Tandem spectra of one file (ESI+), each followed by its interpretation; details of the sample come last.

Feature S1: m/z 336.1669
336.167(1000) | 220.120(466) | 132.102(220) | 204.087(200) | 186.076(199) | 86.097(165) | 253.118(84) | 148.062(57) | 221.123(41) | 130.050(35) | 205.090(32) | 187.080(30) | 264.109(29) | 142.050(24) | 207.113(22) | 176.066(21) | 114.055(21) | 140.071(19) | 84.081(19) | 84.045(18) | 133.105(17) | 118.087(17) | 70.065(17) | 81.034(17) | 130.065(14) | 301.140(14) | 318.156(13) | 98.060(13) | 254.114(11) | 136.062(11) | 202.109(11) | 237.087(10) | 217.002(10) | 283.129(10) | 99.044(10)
Fragment formulas: 253.118 C12H17N2O4+, 220.120 C10H14N5O+, 186.076 C8H12NO4+, 148.062 C6H6N5+, 132.102 C6H14NO2+, 86.097 C5H12N+. Ion C15H22N5O4+, likely [M+H]+ of C15H21N5O4; structure open. RT = 0.4 min

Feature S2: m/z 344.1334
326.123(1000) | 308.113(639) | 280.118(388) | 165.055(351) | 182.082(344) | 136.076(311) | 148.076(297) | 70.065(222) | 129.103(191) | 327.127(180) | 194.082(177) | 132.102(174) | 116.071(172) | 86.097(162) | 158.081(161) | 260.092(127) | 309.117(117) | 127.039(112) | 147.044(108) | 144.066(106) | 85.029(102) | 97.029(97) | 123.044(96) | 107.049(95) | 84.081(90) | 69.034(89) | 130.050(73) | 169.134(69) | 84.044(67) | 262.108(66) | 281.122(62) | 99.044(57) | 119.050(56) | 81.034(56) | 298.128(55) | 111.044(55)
Precursor loses H2O to 326.123, 2 H2O to 308.113, CH2O2 + H2O to 280.118, C6H10O5 to 182.082. Fragments: 326.123 C15H20NO7+, 308.113 C15H18NO6+. Likely N-Fructosyl tyrosine, O=C(O)C(Cc1ccc(O)cc1)NCC1(O)OC(CO)C(O)C1O or a close isomer (C15H21NO8, [M+H]+). Likely class: Carboxylic acids and derivatives. RT = 0.4 min.
Structure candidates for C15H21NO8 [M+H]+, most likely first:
- N-(1-deoxy-fructopyranos-1-yl)-tyrosine betaine, O=C(O)C(Cc1ccc(O)cc1)NCC1(O)OCC(O)C(O)C1O (18%)
- N-Fructosyl tyrosine, O=C(O)C(Cc1ccc(O)cc1)NCC1(O)OC(CO)C(O)C1O (17%)
- O=C(O)C(Cc1ccc(O)cc1)NCC(=O)C(O)C(O)C(O)CO (3%)
- other (62%)

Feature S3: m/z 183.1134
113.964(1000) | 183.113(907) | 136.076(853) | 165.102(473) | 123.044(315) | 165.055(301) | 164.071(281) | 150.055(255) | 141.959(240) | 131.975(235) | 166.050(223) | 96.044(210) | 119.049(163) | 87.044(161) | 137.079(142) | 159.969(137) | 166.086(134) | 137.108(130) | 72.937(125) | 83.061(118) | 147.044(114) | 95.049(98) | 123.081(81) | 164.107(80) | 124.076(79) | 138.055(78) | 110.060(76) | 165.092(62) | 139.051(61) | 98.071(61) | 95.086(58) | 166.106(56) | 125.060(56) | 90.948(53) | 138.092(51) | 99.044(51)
Precursor loses NH3 to 166.086, H2O to 165.102, CH2O2 to 137.108. Ion formula probably C9H15N2O2+. A better scan would help confirm this. RT = 0.5 min

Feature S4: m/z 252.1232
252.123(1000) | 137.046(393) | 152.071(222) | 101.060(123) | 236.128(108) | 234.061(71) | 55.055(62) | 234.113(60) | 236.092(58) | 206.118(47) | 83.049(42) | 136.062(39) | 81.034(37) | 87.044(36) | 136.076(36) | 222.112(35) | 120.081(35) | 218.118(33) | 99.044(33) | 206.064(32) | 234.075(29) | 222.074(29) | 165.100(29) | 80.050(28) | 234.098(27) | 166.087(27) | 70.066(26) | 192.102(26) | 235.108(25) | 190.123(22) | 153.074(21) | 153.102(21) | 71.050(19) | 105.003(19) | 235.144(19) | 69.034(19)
Precursor loses H2O to 234.113, CH2O2 to 206.118. Assigned ions: 152.071 C8H10NO2+, 101.060 C5H9O2+, 55.055 C4H7+. Ion formula C13H18NO4+; adduct and structure open. RT = 0.5 min

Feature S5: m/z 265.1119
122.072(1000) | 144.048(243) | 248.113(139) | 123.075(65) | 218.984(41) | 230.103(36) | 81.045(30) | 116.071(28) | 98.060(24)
Ion formula C12H17N4OS+; adduct and structure open. Likely class: Diazines. A better scan would help confirm this. RT = 0.3 min

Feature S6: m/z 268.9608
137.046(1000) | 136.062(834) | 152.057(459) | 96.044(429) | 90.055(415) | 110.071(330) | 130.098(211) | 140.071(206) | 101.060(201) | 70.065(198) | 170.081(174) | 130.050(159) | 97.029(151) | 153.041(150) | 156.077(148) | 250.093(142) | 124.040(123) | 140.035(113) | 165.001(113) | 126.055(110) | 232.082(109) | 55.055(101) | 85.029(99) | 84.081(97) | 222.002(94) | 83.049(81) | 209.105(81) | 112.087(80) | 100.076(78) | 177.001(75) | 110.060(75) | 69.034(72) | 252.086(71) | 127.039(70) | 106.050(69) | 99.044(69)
Ion formula probably C9H6N2O2PS2+. Much of the strong signal is not assigned to this ion. RT = 0.3 min

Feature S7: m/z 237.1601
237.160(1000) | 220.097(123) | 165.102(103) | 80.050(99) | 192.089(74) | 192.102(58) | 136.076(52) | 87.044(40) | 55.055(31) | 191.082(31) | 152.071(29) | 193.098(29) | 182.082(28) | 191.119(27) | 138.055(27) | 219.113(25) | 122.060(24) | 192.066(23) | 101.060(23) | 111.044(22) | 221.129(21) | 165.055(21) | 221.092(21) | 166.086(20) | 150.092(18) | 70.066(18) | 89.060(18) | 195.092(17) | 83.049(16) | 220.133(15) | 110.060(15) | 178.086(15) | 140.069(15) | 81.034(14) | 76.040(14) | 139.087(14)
Precursor loses NH3 to 220.133, C2H7N to 192.102, C2H6O to 191.119, C3H9N to 178.086. Ion formula probably C13H21N2O2+. A better scan would help confirm this. RT = 0.5 min

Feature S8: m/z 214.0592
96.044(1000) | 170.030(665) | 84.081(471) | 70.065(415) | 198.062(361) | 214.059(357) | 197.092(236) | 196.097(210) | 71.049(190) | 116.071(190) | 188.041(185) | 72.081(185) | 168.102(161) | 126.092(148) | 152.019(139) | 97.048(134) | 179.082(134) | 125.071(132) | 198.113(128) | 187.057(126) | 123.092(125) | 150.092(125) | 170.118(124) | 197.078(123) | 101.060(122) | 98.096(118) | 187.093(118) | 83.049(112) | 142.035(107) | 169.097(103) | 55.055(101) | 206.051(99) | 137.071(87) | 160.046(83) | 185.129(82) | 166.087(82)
Ion formula probably C6H13KN3O3+. RT = 0.3 min

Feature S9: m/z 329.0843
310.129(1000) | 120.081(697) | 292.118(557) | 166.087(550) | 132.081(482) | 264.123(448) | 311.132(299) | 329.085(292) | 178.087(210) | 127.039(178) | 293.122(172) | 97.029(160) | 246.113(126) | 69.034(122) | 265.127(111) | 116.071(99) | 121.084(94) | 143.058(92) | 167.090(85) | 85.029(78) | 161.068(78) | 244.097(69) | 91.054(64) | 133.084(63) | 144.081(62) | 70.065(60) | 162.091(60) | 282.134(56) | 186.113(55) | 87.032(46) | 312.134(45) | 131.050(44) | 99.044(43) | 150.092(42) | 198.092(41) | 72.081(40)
By mass alone: 127.039 C6H7O3+, 120.081 C8H10N+, 116.071 C5H10NO2+, 97.029 C5H5O2+, 91.054 C7H7+, 85.029 C4H5O2+, 70.065 C4H8N+, 69.034 C4H5O+. Commonly read as 120.081 (phenylalanine immonium), though other structures fit. RT = 0.5 min

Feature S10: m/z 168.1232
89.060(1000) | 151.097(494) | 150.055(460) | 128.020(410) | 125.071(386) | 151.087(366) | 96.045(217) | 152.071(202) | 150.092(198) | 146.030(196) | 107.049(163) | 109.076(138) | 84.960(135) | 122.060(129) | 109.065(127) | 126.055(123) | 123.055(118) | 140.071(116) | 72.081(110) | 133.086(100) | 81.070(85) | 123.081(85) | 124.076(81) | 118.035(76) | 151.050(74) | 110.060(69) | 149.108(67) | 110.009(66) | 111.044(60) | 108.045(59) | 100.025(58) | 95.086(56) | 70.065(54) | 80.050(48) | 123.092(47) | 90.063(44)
Precursor loses NH3 to 151.097. Tentatively Triethylene glycol, OCCOCCOCCO (C6H14O4, [M+NH4]+). RT = 0.4 min

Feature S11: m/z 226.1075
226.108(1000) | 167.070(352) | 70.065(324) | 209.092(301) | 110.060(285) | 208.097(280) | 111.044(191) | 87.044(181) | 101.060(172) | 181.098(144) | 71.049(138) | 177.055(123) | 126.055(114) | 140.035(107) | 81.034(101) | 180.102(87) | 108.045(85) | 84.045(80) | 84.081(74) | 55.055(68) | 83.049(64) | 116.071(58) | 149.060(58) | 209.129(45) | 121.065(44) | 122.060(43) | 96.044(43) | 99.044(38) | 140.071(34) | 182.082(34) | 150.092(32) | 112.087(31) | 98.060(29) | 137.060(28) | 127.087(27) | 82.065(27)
Precursor loses H2O to 208.097, CH2O2 to 180.102. Ion C11H16NO4+, likely [M+H]+ of C11H15NO4; structure open. RT = 0.4 min

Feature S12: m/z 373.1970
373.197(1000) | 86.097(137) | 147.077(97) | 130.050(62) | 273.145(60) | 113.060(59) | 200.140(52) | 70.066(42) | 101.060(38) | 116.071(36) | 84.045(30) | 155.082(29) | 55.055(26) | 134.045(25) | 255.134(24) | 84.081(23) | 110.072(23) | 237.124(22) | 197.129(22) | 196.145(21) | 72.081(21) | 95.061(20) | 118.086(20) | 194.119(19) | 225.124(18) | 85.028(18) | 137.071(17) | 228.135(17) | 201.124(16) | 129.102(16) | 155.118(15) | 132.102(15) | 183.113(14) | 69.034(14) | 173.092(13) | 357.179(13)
By mass alone: 147.077 C5H11N2O3+, 130.050 C5H8NO3+, 116.071 C5H10NO2+, 113.060 C6H9O2+, 101.060 C5H9O2+, 86.097 C5H12N+, 84.045 C4H6NO+, 70.066 C4H8N+. Commonly read as 86.097 (leucine or isoleucine immonium), 84.045 (glutamate or glutamine fragment), 70.066 (proline immonium), though other structures fit. RT = 0.5 min

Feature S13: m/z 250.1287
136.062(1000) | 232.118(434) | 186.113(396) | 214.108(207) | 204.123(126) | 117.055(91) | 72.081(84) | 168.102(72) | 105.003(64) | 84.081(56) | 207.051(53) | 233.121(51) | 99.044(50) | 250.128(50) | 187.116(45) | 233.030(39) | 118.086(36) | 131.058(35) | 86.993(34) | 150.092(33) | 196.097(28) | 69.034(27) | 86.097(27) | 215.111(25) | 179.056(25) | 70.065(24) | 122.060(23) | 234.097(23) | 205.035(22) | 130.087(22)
Precursor loses H2O to 232.118, 2 H2O to 214.108, CH2O2 to 204.123, CH2O2 + H2O to 186.113. Ion C10H20NO6+, likely [M+H]+ of C10H19NO6; structure open. Likely class: Carboxylic acids and derivatives. RT = 0.3 min.
Structure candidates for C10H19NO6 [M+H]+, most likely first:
- CC(C)C(NCC(=O)C(O)C(O)CO)C(=O)O (20%)
- CC(C)C(NCC1(O)OCC(O)C1O)C(=O)O (in silico) (6%)
- other (74%)

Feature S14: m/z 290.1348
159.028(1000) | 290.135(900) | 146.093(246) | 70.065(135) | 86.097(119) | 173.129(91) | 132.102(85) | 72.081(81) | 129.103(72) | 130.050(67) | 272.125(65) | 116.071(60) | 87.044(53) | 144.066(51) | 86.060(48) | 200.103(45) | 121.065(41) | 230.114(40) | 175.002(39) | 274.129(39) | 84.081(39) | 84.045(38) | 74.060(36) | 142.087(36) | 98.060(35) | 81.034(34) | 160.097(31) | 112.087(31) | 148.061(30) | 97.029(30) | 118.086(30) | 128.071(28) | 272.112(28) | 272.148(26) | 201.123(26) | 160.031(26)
Ion formula probably C11H20N3O6+. A better scan would help confirm this. RT = 0.4 min

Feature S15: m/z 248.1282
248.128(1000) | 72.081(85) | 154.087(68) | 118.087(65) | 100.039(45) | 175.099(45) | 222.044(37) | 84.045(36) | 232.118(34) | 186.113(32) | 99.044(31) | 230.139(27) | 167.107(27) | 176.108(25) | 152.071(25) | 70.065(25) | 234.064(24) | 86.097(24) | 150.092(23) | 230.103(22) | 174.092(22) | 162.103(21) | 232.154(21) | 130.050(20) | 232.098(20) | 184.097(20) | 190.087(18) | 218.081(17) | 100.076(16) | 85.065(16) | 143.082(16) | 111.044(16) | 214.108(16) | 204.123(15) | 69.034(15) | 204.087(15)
Fragments: 154.087 C8H12NO2+, 118.087 C5H12NO2+, 100.039 C4H6NO2+, 72.081 C4H10N+. Ion C14H18NO3+, likely [M+H]+ of C14H17NO3; structure open. RT = 0.5 min

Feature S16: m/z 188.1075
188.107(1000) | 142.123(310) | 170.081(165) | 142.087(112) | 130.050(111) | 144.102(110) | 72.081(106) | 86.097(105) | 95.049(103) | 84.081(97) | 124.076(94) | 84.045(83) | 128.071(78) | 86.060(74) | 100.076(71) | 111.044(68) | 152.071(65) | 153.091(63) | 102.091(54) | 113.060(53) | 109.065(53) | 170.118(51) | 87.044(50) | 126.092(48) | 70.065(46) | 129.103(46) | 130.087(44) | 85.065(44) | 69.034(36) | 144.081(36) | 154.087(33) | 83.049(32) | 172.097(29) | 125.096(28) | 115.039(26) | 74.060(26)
Ion formula probably C12H14NO+. This ion alone may not settle the call. RT = 0.5 min

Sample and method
Organism: Homo sapiens
Acquired on: Q Exactive
Study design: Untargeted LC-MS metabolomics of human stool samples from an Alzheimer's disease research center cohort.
Material: stool
Data set: U19 Stanford ADRC Samples
